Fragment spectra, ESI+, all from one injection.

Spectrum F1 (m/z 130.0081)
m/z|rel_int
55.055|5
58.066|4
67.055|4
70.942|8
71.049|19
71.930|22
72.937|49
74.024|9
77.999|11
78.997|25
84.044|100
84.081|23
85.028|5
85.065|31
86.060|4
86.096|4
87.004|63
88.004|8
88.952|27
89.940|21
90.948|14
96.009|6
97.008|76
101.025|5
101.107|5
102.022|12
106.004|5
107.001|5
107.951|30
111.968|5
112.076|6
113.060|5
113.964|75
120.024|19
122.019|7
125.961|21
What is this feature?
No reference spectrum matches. No confident formula. Retention time: 45 s.

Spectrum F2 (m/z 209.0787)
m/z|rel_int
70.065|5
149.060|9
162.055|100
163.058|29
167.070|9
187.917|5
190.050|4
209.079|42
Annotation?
Ion formula probably C9H14NaO4+. Another ion of the same compound would help confirm this. Much of the strong signal is not assigned to this ion. Retention time: 50 s.

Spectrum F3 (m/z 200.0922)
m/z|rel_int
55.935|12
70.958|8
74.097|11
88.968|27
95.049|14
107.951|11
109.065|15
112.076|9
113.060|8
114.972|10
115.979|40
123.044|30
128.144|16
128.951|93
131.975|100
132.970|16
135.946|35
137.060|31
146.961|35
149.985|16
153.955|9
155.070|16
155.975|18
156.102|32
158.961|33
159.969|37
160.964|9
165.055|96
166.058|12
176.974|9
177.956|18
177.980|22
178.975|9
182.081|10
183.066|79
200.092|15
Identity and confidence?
Ion formula probably C9H14NO4+. Much of the strong signal is not assigned to this ion. Retention time: 51 s.

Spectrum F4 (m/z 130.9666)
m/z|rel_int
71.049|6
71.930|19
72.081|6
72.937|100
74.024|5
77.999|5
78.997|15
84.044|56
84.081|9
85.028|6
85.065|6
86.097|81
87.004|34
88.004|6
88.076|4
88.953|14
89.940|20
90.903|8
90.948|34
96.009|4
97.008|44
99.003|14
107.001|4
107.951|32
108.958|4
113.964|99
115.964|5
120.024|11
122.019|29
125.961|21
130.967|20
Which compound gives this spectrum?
Likely iron adduct ion: FeC2H5NO2+. Retention time: 51 s.

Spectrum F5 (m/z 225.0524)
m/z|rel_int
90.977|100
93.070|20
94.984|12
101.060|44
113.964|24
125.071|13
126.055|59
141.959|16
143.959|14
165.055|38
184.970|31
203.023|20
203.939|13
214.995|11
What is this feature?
Composition C9H14KO4+; not identified further. Another ion of the same compound would help confirm this. Retention time: 50 s.

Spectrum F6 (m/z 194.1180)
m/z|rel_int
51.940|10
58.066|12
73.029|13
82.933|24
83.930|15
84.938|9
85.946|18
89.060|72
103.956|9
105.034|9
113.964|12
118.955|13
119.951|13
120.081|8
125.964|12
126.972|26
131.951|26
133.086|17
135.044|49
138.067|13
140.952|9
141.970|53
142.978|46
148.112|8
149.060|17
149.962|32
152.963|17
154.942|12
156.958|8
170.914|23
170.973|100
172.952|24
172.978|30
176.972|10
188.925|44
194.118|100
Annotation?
Composition C11H16NO2+; not identified further. This scan alone may not settle the call. Much of the strong signal is not assigned to this ion. Retention time: 44 s.

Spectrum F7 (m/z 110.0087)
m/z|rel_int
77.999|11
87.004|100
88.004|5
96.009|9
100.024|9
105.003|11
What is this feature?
Likely magnesium adduct ion: MgC3H4NO2+. Retention time: 53 s.

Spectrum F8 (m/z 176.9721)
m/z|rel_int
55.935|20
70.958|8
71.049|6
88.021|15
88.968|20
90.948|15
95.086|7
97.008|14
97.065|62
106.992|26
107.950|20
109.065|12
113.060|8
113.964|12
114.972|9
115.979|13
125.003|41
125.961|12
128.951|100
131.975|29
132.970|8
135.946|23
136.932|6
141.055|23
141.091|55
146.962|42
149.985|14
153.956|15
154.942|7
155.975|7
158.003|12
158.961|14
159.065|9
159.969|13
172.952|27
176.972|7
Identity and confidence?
Likely inorganic or metal-containing ion. Retention time: 47 s.

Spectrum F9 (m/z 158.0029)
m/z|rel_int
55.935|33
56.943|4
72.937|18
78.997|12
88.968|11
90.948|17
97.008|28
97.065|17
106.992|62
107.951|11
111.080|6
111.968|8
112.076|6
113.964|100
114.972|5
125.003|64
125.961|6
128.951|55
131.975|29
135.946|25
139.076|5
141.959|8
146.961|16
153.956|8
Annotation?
Likely iron adduct ion: FeC5H10O2+. Retention time: 53 s.

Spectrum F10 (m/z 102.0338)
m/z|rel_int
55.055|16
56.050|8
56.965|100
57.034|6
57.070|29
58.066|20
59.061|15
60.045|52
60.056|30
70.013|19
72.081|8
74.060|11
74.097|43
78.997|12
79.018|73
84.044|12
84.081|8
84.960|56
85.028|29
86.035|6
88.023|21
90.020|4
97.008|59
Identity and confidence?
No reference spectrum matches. No confident formula. Retention time: 48 s.

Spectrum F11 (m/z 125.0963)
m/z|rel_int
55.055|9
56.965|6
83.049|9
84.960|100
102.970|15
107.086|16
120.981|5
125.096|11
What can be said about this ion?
Likely formula C8H12O ([M+H]+, ion C8H13O+). Much of the strong signal is not assigned to this ion. Retention time: 53 s.

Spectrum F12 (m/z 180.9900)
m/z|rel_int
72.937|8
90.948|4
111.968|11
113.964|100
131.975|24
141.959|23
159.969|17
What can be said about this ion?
Likely inorganic or metal-containing ion. Retention time: 51 s.

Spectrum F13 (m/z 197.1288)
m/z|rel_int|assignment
95.049|5|C6H7O+
106.992|7|
123.044|7|C7H7O2+ loss of C3H10N2
125.003|6|
139.076|9|C8H11O2+ loss of C2H6N2
151.123|15|C9H15N2+ loss of CH2O2
158.003|9|
174.985|10|
179.118|100|C10H15N2O+ loss of H2O
180.121|14|
197.129|98|C10H17N2O2+ precursor
Which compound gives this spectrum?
Ion formula probably C10H17N2O2+. Retention time: 47 s.

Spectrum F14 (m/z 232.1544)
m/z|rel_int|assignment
58.975|4|
72.081|42|C4H10N+
73.084|5|
80.972|4|
81.113|4|
86.096|100|C5H12N+
87.100|17|
99.044|9|C5H7O2+
129.847|5|
132.102|7|C6H14NO2+
137.060|9|C8H9O2+ loss of C3H13NO2
153.091|7|C9H13O2+ loss of C2H9NO2
155.071|5|C8H11O3+ loss of C3H11NO
162.800|4|
164.930|16|
179.877|5|
181.087|8|
197.081|7|
199.097|7|
215.092|7|
Best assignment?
Composition C11H22NO4+; not identified further. Class: Carboxylic acids and derivatives. This scan alone may not settle the call. Retention time: 52 s.

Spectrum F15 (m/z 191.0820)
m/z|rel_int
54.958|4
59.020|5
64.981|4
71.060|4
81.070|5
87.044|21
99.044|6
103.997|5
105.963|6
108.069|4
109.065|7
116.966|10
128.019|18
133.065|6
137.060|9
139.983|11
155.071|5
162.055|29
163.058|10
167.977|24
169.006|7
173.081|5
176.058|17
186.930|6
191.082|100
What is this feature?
Ion formula probably C10H11N2O2+. This scan alone may not settle the call. Retention time: 44 s.

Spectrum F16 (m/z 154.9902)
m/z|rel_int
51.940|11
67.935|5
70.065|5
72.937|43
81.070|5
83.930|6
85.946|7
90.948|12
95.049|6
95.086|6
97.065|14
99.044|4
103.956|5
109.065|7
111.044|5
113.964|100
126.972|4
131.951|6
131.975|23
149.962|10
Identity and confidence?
Likely inorganic or metal-containing ion. Retention time: 46 s.

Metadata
Organism: Homo sapiens
Acquired on: Q Exactive
This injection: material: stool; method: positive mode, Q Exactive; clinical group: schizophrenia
Study: Schizophrenia and aging study
Accession: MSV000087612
